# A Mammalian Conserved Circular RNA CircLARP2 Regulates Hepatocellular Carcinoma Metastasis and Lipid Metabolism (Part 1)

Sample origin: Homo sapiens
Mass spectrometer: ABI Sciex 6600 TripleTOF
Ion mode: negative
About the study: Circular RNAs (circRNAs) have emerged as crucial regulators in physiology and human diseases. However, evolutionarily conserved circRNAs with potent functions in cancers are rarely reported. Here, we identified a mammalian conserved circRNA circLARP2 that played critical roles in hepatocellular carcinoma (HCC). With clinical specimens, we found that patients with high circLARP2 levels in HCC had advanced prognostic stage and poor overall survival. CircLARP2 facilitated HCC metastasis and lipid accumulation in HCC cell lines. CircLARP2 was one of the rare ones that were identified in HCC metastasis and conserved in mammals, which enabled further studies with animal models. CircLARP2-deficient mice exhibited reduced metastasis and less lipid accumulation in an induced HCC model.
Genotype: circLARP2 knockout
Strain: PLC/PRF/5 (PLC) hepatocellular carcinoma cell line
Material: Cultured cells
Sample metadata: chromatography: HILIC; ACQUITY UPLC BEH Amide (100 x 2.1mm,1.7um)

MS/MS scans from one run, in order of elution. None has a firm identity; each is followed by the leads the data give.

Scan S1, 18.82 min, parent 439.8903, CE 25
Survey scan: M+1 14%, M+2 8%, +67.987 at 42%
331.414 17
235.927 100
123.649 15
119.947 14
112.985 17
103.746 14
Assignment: Likely inorganic or metal-containing ion. A better scan would help confirm this. Confidence 0.78.

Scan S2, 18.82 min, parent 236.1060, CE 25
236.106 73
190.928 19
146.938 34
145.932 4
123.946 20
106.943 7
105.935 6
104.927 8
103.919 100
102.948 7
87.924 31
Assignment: Likely inorganic or metal-containing ion. Confidence 0.80. The spectrum may be mixed.

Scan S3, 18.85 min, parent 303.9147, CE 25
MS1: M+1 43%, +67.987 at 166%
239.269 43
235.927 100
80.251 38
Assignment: Likely inorganic or metal-containing ion. A better scan would help confirm this. Confidence 0.78.

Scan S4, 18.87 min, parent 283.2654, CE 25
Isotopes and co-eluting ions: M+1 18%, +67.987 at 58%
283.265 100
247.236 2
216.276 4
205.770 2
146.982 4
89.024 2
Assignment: Best ion formula, uncertain: C18H35O2-.

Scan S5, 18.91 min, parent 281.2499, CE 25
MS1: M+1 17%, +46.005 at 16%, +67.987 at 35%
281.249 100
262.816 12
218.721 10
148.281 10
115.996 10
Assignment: Best ion formula, uncertain: C18H33O2-. A better scan would help confirm this.

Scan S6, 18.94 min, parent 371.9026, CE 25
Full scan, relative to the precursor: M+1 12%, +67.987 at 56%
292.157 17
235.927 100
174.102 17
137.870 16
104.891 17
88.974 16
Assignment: Likely inorganic or metal-containing ion. Confidence 0.65.

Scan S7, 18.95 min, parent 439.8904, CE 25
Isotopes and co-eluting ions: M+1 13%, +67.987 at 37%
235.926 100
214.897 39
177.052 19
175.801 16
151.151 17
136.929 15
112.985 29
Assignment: Likely inorganic or metal-containing ion. Confidence 0.80.

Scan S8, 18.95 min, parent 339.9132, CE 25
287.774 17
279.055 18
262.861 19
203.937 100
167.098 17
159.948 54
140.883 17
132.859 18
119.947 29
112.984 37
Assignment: Likely inorganic or metal-containing ion. Confidence 0.80. The spectrum may be mixed.

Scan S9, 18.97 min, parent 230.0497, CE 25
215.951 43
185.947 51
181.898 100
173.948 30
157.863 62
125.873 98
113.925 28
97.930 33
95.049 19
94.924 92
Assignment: Likely inorganic or metal-containing ion. Confidence 0.80. The spectrum may be mixed.

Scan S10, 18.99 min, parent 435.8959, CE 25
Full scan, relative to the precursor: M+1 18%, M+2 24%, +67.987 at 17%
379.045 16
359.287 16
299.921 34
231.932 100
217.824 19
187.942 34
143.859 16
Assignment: Likely inorganic or metal-containing ion. Confidence 0.80.

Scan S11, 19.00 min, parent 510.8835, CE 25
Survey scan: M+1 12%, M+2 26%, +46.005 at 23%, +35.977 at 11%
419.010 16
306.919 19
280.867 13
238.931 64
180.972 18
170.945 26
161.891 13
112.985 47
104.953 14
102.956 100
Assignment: Likely inorganic or metal-containing ion. Confidence 0.80.

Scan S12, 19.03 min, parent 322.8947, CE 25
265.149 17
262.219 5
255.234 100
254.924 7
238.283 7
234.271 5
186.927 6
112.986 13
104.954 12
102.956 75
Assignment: Likely inorganic or metal-containing ion. Confidence 0.80. The spectrum may be mixed.

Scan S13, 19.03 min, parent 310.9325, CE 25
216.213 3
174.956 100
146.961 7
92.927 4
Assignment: Likely inorganic or metal-containing ion. Confidence 0.80. The spectrum may be mixed.

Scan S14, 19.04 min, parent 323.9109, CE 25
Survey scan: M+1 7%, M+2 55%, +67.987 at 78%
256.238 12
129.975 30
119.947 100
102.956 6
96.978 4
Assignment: Likely inorganic or metal-containing ion. Confidence 0.80.

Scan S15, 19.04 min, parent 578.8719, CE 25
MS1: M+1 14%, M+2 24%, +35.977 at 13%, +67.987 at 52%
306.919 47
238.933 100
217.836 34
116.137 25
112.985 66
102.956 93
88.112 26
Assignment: Likely inorganic or metal-containing ion. Confidence 0.80.

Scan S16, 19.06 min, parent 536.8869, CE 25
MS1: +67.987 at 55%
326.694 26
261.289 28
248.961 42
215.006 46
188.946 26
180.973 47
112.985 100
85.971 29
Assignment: Likely inorganic or metal-containing ion. Confidence 0.65.
